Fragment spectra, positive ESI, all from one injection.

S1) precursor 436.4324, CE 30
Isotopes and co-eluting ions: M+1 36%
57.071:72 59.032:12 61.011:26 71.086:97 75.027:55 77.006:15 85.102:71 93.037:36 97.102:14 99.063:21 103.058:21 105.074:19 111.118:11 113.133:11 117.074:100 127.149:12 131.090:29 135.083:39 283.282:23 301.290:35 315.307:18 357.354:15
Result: By mass alone: 113.133 C8H17+, 111.118 C8H15+, 97.102 C7H13+, 85.102 C6H13+, 71.086 C5H11+. No confident formula. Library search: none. Retention time: 28.5 min.

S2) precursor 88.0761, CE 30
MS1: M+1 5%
56.050:1 68.050:1 70.066:25[C4H8N+] 72.999:2 88.076:100[precursor]
Result: Composition C4H10NO+; not identified further. Retention time: 28.6 min.
Ranked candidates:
Diethanolamine, OCCNCCO as [M+H-H2O]+: 0.28
1,2-dimethylaziridin-2-ol, CN1CC1(C)O as [M+H]+: 0.05
2-(1-Aziridinyl)ethanol, OCCN1CC1 as [M+H]+: 0.04
other: 0.63

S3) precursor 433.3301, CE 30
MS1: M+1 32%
57.071:48[C4H9+] 71.086:100[C5H11+] 85.102:66[C6H13+] 98.985:4 149.023:67[C8H5O3+] 151.174:5 231.880:5 293.327:5
Result: Likely formula C27H44O4 ([M+H]+, ion C27H45O4+). Likely class: Benzene and substituted derivatives. Retention time: 28.6 min.
Ranked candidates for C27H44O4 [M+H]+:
CC(C)CCCCCCCOC(=O)c1ccccc1C(=O)OCCCCCCC(C)C: 0.14
2-O-decyl 1-O-nonyl benzene-1,2-dicarboxylate, CCCCCCCCCCOC(=O)c1ccccc1C(=O)OCCCCCCCCC: 0.09
other: 0.77

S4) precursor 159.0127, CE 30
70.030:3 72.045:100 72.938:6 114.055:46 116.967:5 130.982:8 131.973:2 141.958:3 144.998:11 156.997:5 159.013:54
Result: Likely inorganic or metal-containing ion. A better scan would help confirm this. Retention time: 28.6 min.

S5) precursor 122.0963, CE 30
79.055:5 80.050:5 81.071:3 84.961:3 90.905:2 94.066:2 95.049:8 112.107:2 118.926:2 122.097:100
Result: Ion formula probably C8H12N+. Retention time: 28.6 min.

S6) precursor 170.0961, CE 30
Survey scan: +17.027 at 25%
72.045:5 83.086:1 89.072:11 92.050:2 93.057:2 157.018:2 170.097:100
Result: Composition C12H12N+; not identified further. Retention time: 28.5 min.

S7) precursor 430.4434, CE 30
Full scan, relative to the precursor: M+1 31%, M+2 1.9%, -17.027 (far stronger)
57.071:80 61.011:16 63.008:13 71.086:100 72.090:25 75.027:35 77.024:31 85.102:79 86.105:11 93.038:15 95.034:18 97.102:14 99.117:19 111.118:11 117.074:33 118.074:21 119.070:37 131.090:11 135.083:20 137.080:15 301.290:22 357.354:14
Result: By mass alone: 119.070 C5H11O3+, 111.118 C8H15+, 99.117 C7H15+, 97.102 C7H13+, 85.102 C6H13+, 77.024 C2H5O3+, 71.086 C5H11+. No confident formula. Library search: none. Retention time: 28.6 min.

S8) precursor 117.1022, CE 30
58.066:9[C3H8N+] 70.066:28[C4H8N+] 72.045:100[C3H6NO+] 84.045:10 84.960:46 88.076:34[C4H10NO+] 89.080:6 102.971:7
Result: Likely formula C5H12N2O ([M+H]+, ion C5H13N2O+). The spectrum may be mixed. Retention time: 28.5 min.
Ranked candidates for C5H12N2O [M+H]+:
Tetramethylurea, CN(C)C(=O)N(C)C: 0.56
other: 0.44

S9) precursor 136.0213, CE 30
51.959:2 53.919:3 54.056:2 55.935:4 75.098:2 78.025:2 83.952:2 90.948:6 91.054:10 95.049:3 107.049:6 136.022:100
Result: Ion formula probably C7H6NS+. A better scan would help confirm this. Retention time: 28.5 min.

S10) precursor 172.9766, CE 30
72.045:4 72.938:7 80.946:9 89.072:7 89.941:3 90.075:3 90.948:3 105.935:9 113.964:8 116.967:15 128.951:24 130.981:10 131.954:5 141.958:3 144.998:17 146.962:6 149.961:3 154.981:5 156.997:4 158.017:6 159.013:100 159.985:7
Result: Likely inorganic or metal-containing ion. Retention time: 28.6 min.

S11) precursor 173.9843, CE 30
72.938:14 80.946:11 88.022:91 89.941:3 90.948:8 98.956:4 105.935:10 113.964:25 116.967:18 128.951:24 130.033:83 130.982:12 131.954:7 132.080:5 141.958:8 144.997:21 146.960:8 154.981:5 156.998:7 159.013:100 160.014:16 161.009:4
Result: Likely inorganic or metal-containing ion. Retention time: 28.6 min.

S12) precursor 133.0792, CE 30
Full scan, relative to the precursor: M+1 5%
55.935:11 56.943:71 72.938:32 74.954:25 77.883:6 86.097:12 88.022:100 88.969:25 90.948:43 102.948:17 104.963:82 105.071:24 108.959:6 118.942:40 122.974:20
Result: Ion formula probably C5H13N2S+. Much of the strong signal is not assigned to this ion. Retention time: 28.5 min.

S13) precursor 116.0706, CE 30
56.050:11[C3H6N+] 64.896:4 70.066:86[C4H8N+] 71.050:12[C4H7O+] 72.045:56[C3H6NO+] 84.045:32[C4H6NO+] 84.960:34 88.076:100[C4H10NO+] 92.881:4 116.071:62[precursor]
Result: Likely formula C5H9NO2 ([M+H]+, ion C5H10NO2+). Retention time: 28.6 min.

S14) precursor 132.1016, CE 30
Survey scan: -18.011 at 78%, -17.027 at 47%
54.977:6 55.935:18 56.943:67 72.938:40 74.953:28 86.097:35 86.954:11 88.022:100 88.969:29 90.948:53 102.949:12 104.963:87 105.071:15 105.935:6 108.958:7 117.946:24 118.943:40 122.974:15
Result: Composition C6H14NO2+; not identified further. Much of the strong signal is not assigned to this ion. Retention time: 28.6 min.

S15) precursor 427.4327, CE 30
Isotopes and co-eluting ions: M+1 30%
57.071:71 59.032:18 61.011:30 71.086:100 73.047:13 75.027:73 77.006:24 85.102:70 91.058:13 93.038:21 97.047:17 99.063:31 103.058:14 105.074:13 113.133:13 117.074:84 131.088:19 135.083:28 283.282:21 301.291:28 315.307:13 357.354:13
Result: By mass alone: 113.133 C8H17+, 85.102 C6H13+, 71.086 C5H11+. No confident formula. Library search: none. Retention time: 28.6 min.

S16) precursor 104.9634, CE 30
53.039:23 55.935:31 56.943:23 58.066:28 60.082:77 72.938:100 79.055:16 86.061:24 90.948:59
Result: Likely iron adduct ion: FeCH5O2+. Retention time: 28.6 min.

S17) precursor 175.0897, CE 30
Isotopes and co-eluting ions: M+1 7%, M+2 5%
88.022:100[C3H6NS+] 114.957:4 115.964:2 117.980:4 130.033:88[C5H8NOS+] 161.009:4 175.090:14[precursor]
Result: Likely formula C7H14N2OS ([M+H]+, ion C7H15N2OS+). Retention time: 28.5 min.
Ranked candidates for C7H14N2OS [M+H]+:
N,N-dimethylmorpholine-4-carbothioamide, CN(C)C(=S)N1CCOCC1: 0.36
other: 0.64

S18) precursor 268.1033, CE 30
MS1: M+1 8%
57.071:2 69.071:6[C5H9+] 71.086:3 81.071:6[C6H9+] 83.086:6[C6H11+] 95.086:6[C7H11+] 97.102:4 109.101:5 136.062:100[C5H6N5+] 253.880:6 268.106:4[precursor]
Result: Tentatively Adenosine, Nc1ncnc2c1ncn2C1OC(CO)C(O)C1O (C10H13N5O4, [M+H]+). Likely class: Purine nucleosides. Retention time: 28.5 min.
Ranked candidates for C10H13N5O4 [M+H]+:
Adenosine, Nc1ncnc2c1ncn2C1OC(CO)C(O)C1O: 0.54
other: 0.46

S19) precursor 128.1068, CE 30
55.055:47[C4H7+] 60.048:32 81.071:32 82.066:100[C5H8N+] 83.086:100[C6H11+]
Result: Likely formula C7H13NO ([M+H]+, ion C7H14NO+). Retention time: 28.5 min.
Ranked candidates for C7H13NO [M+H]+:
N-Cyclohexylformamide, O=CNC1CCCCC1: 0.36
Cyclohexanecarboxamide, NC(=O)C1CCCCC1: 0.14
(1-methyl-2-oxabicyclo[2.1.1]hexan-4-yl)methanamine, CC12CC(CN)(CO1)C2: 0.03
other: 0.47

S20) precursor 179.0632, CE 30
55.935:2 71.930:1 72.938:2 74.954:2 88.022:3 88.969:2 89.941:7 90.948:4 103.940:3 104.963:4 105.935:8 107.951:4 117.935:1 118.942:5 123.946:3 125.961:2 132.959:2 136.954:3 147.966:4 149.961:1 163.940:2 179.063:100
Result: Likely inorganic or metal-containing ion. Retention time: 28.6 min.

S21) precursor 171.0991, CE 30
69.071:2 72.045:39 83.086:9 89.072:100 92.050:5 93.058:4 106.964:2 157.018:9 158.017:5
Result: Ion formula probably C12H12N+. What was isolated is the M+1 isotope of that ion. Retention time: 28.6 min.

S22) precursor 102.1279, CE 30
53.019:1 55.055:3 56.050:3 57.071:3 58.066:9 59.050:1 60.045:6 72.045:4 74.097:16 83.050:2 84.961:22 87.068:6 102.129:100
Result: Ion formula probably C6H16N+. Retention time: 28.5 min.

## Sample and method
Sample origin: Homo sapiens
Acquired on: Agilent 6545 QTOF
Strain: MDA-MB-231
Extract: 80% methanol
Material: breast cancer cells
Genotype: KDM2B knockdown (shKDM2B)
This injection: chromatography: Reversed phase; Agilent InfityLab Poroshell 120 SB-C18 (100 x 2.1mm, 2.7um)
Title: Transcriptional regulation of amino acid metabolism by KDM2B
